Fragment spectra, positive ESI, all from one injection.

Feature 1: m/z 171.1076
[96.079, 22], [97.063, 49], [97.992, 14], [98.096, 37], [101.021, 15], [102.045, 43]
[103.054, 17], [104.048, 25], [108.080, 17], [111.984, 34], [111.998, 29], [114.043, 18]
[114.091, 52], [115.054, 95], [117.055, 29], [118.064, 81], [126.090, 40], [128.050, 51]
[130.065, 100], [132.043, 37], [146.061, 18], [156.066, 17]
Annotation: Small ions: 98.096 C6H12N+. RT 1.8 min.

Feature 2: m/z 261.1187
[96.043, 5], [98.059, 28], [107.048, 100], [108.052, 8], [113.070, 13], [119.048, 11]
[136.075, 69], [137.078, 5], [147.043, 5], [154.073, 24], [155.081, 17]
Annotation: [M+H]+ of C14H16N2O3; probably cyclo(tyrosyl-prolyl), O=C1NC(Cc2ccc(O)cc2)C(=O)N2CCCC12 or a near isomer. Likely class: Carboxylic acids and derivatives. Confidence 0.87. RT 1.8 min.
Structure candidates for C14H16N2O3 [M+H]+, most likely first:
- cyclo(tyrosyl-prolyl), O=C1NC(Cc2ccc(O)cc2)C(=O)N2CCCC12 0.87
- O=C1NC2CCCN(C2=O)C1Cc1ccc(O)cc1 0.04
- other 0.09
Peak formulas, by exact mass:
- 96.043 C5H6NO+
- 98.059 C5H8NO+
- 107.048 C7H7O+
- 113.070 C5H9N2O+
- 119.048 C8H7O+
- 136.075 C8H10NO+
- 147.043 C9H7O2+
- 155.081 C7H11N2O2+

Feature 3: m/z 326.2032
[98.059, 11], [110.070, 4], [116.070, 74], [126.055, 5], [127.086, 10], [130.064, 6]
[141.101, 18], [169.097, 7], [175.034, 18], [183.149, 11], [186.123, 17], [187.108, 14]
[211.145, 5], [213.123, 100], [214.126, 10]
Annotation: [M+H]+ of C16H27N3O4; a weak lead is Ile-Pro-Pro, CCC(C)C(N)C(=O)N1CCCC1C(=O)N1CCCC1C(=O)O or something close to it. Confidence 0.52. RT 1.8 min.
Structure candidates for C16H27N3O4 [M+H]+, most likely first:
- Ile-Pro-Pro, CCC(C)C(N)C(=O)N1CCCC1C(=O)N1CCCC1C(=O)O 0.38
- Leu-Pro-Pro, CC(C)CC(N)C(=O)N1CCCC1C(=O)N1CCCC1C(=O)O 0.30
- other 0.32
Peak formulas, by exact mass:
- 98.059 C5H8NO+
- 110.070 C5H8N3+
- 116.070 C5H10NO2+
- 126.055 C6H8NO2+
- 127.086 C6H11N2O+
- 130.064 C9H8N+
- 141.101 C7H13N2O+
- 169.097 C8H13N2O2+
- 183.149 C10H19N2O+
- 186.123 C8H16N3O2+
- 187.108 C8H15N2O3+
- 211.145 C11H19N2O2+
- 213.123 C10H17N2O3+

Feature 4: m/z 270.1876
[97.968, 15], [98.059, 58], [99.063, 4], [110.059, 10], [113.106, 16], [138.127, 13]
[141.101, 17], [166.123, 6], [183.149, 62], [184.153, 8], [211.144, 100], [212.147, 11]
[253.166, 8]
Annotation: [M+H]+ of C12H23N5O2; a weak lead is cyclo(L-Leu-Arg), CC(C)CC1NC(=O)C(CCCNC(=N)N)NC1=O or something close to it. Likely class: Carboxylic acids and derivatives. Confidence 0.61. RT 1.8 min.
Structure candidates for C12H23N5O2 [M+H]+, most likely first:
- cyclo(L-Leu-Arg), CC(C)CC1NC(=O)C(CCCNC(=N)N)NC1=O 0.61
- CCC(C)C1NC(=O)C(CCCNC(=N)N)NC1=O (in silico) 0.05
- other 0.34
Peak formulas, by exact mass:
- 98.059 C5H8NO+
- 110.059 C6H8NO+
- 113.106 C6H13N2+
- 138.127 C9H16N+
- 141.101 C7H13N2O+
- 166.123 C10H16NO+
- 183.149 C10H19N2O+ (C2H5N3O lost)
- 211.144 C11H19N2O2+ (CH5N3 lost)
- 253.166 C12H21N4O2+ (NH3 lost)

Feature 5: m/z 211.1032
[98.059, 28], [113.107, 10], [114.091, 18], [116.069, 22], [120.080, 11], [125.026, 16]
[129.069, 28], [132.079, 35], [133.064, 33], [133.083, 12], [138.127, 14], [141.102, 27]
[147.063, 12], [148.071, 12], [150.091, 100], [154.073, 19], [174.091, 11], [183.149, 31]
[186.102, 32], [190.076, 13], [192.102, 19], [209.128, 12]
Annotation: Small ions: 116.069 C5H10NO2+, 113.107 C6H13N2+. RT 1.9 min.

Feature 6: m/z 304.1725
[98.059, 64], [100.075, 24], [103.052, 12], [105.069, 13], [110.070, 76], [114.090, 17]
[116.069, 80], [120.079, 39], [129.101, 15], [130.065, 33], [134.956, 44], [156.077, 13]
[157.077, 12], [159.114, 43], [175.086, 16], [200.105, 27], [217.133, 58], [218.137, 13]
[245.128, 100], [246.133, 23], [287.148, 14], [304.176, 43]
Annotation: [M+H]+ of C15H21N5O2; a weak lead is N=C(N)NCCCC1NC(=O)C(Cc2ccccc2)NC1=O or something close to it. This scan alone may not settle the call. Confidence 0.56. RT 1.9 min.
Structure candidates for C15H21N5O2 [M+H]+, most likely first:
- N=C(N)NCCCC1NC(=O)C(Cc2ccccc2)NC1=O 0.56
- other 0.44
Peak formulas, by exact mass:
- 98.059 C5H8NO+
- 100.075 C5H10NO+
- 103.052 C8H7+
- 105.069 C8H9+
- 110.070 C5H8N3+
- 114.090 C6H12NO+
- 116.069 C5H10NO2+
- 120.079 C8H10N+
- 130.065 C9H8N+
- 156.077 C6H10N3O2+
- 159.114 C7H15N2O2+
- 175.086 C10H11N2O+
- 200.105 C13H14NO+
- 217.133 C13H17N2O+ (C2H5N3O lost)
- 245.128 C14H17N2O2+ (CH5N3 lost)
- 287.148 C15H19N4O2+ (NH3 lost)
- 304.176 precursor

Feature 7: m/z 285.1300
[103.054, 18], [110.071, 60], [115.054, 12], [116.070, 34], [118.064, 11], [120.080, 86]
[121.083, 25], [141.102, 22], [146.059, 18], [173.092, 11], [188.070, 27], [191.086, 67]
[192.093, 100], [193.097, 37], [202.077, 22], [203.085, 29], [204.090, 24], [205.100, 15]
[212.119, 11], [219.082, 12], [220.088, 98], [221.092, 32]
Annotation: Probably not a sample metabolite as such: calcium adduct ion, CaC12H25N2OS+. Confidence 0.54. RT 1.9 min.

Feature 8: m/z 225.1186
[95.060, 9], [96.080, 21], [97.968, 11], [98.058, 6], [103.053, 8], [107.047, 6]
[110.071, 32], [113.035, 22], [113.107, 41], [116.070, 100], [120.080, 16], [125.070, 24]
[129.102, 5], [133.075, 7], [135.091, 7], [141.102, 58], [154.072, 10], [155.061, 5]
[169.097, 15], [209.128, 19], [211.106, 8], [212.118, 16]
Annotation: Small ions: 116.070 C5H10NO2+, 113.107 C6H13N2+. RT 1.9 min.

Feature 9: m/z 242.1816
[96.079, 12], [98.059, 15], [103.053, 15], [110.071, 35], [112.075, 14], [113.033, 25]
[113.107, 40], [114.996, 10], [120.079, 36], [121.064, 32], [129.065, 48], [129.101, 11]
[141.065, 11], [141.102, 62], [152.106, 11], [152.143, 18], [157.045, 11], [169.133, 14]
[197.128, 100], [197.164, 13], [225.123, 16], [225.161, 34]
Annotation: Best ion formula, uncertain: C12H24N3O2+. Confidence 0.70. RT 1.9 min.
Peak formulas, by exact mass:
- 96.079 C6H10N+
- 98.059 C5H8NO+
- 103.053 C8H7+
- 110.071 C5H8N3+
- 112.075 C6H10NO+
- 113.033 C4H5N2O2+
- 113.107 C6H13N2+
- 120.079 C8H10N+
- 121.064 C8H9O+
- 129.065 C5H9N2O2+
- 141.065 C6H9N2O2+
- 141.102 C7H13N2O+
- 152.106 C9H14NO+ (C3H10N2O lost)
- 152.143 C10H18N+ (C2H6N2O2 lost)
- 169.133 C9H17N2O+ (C3H7NO lost)
- 197.128 C10H17N2O2+ (C2H7N lost)
- 197.164 C11H21N2O+ (CH3NO lost)
- 225.161 C12H21N2O2+ (NH3 lost)

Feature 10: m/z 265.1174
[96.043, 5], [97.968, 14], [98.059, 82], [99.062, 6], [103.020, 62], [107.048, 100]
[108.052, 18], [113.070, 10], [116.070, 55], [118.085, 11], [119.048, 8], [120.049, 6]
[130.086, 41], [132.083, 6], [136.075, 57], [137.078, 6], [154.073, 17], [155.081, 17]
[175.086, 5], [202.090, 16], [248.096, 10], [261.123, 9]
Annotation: Ion C10H21N2O4S+, likely [M+H]+ of C10H20N2O4S; structure open. Likely class: Carboxylic acids and derivatives. Confidence 0.86. RT 2.0 min.
Peak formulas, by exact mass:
- 96.043 C5H6NO+
- 97.968 C3NOS+
- 98.059 C5H8NO+
- 103.020 C4H7OS+
- 107.048 C7H7O+
- 113.070 C5H9N2O+
- 116.070 C5H10NO2+
- 118.085 C5H12NO2+
- 119.048 C8H7O+
- 130.086 C6H12NO2+
- 132.083 C6H14NS+
- 136.075 C8H10NO+
- 155.081 C7H11N2O2+
- 175.086 C10H11N2O+ (H10O3S lost)
- 202.090 C9H16NO2S+ (CH5NO2 lost)
- 248.096 C10H18NO4S+ (NH3 lost)

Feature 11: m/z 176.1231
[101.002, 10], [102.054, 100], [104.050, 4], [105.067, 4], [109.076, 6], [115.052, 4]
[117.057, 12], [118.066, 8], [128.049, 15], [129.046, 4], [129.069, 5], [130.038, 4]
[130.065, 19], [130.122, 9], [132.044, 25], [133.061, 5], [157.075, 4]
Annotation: Unassigned. RT 2.0 min.

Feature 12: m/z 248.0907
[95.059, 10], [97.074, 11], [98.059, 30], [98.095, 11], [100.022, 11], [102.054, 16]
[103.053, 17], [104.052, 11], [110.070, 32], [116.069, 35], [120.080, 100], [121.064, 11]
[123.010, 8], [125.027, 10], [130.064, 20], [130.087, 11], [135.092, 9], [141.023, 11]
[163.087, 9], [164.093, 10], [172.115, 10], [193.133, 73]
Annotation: Small ions: 130.087 C6H12NO2+, 116.069 C5H10NO2+, 102.054 C4H8NO2+, 98.095 C6H12N+. RT 2.0 min.

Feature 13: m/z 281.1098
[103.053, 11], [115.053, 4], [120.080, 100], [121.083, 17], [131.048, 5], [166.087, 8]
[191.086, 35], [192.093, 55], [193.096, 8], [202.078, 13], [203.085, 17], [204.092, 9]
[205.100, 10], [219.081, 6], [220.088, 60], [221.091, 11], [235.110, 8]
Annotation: Best ion formula, uncertain: C13H17N2O5+. This scan alone may not settle the call. Much of the strong signal is not assigned to this ion. RT 2.1 min.

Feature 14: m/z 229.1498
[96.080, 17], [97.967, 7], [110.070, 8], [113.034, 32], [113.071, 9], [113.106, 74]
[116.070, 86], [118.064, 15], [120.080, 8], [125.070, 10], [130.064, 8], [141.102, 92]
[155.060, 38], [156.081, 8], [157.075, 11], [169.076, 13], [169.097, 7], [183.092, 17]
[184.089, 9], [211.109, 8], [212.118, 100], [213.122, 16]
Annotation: Small ions: 113.106 C6H13N2+. RT 2.1 min.

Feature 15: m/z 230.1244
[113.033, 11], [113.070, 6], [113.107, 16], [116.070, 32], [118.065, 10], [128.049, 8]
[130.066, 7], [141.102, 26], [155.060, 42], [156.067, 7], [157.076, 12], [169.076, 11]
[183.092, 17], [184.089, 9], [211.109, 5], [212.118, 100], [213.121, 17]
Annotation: Small ions: 113.107 C6H13N2+. RT 2.2 min.

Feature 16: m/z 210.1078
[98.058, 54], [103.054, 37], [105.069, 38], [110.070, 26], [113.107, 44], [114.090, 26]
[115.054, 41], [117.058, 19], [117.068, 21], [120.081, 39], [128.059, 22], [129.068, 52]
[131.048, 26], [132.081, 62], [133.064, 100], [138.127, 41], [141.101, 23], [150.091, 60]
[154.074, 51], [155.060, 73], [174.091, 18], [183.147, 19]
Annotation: No confident match or formula. RT 2.2 min.

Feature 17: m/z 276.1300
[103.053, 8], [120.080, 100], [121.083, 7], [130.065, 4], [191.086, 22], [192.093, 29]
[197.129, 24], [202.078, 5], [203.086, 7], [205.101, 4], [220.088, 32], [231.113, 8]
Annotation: Best ion formula, uncertain: C14H18N3O3+. This scan alone may not settle the call. RT 2.2 min.

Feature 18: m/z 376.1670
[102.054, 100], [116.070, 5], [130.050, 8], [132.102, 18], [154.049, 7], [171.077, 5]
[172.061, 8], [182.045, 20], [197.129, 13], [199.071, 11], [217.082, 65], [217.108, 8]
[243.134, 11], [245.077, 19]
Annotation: Ion C15H26N3O8+, likely [M+H]+ of C15H25N3O8; structure open. Likely class: Polypeptides. Confidence 0.97. RT 2.2 min.
Structure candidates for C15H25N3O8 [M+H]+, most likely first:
- Asp-Glu-Ile, CCC(C)C(NC(=O)C(CCC(=O)O)NC(=O)C(N)CC(=O)O)C(=O)O 0.07
- Asp-Glu-Leu, CC(C)CC(NC(=O)C(CCC(=O)O)NC(=O)C(N)CC(=O)O)C(=O)O 0.06
- other 0.87
Peak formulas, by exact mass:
- 102.054 C4H8NO2+
- 116.070 C5H10NO2+
- 130.050 C5H8NO3+
- 132.102 C6H14NO2+
- 154.049 C7H8NO3+
- 171.077 C7H11N2O3+
- 172.061 C7H10NO4+
- 182.045 C8H8NO4+
- 197.129 C10H17N2O2+
- 199.071 C8H11N2O4+
- 217.082 C8H13N2O5+
- 243.134 C11H19N2O4+

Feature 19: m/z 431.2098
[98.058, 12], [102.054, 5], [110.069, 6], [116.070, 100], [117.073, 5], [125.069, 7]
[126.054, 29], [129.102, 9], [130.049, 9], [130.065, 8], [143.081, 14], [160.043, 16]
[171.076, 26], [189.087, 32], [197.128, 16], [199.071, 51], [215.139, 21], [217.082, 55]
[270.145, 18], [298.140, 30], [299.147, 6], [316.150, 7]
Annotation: Ion C18H31N4O8+, likely [M+H]+ of C18H30N4O8; structure open. Confidence 0.85. RT 2.3 min.
Peak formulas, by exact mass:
- 102.054 C4H8NO2+
- 110.069 C5H8N3+
- 116.070 C5H10NO2+
- 125.069 C6H9N2O+
- 126.054 C6H8NO2+
- 130.049 C5H8NO3+
- 130.065 C9H8N+
- 143.081 C6H11N2O2+
- 171.076 C7H11N2O3+
- 189.087 C7H13N2O4+
- 197.128 C10H17N2O2+
- 199.071 C8H11N2O4+
- 298.140 C13H20N3O5+
- 316.150 C13H22N3O6+

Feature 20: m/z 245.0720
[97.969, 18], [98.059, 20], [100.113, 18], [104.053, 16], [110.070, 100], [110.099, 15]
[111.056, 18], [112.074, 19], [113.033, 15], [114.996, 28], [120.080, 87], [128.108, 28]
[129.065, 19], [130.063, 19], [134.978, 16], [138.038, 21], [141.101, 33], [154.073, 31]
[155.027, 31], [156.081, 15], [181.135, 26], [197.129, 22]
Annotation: Tentative formulas, best first: C13H13N2OS+, score 0.61. Top candidate: [M+H]+ of C13H12N2OS. Assuming C13H13N2OS+: assigned ions: 156.081 C11H10N+, 155.027 C6H7N2OS+, 138.038 C7H8NS+, 130.063 C9H8N+, 120.080 C8H10N+, 114.996 C3H3N2OS+, 111.056 C5H7N2O+, 98.059 C5H8NO+, 97.969 C3NOS+. RT 2.3 min.

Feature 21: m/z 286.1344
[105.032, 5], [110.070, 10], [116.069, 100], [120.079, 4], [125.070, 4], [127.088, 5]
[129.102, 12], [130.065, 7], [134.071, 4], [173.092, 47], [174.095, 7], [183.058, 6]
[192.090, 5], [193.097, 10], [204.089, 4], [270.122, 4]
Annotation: Small ions: 127.088 C6H11N2O+, 116.069 C5H10NO2+. RT 2.3 min.

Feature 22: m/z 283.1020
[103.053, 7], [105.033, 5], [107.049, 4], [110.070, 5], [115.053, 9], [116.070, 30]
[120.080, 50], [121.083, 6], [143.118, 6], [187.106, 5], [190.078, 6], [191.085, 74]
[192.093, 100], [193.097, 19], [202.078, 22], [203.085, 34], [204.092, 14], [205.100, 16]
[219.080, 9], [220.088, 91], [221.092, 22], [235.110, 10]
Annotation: Probably not a sample metabolite as such: calcium adduct ion, CaC13H23O2S+. Confidence 0.59. RT 2.4 min.

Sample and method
Species: Photorhabdus or Xenorhabdus
MS platform: impact
Preparation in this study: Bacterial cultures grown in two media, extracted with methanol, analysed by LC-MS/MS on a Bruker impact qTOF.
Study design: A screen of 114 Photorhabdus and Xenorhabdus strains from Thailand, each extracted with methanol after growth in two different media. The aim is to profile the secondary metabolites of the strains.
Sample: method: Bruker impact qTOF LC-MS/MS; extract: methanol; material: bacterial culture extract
Data set: PhotoXeno Thai screen
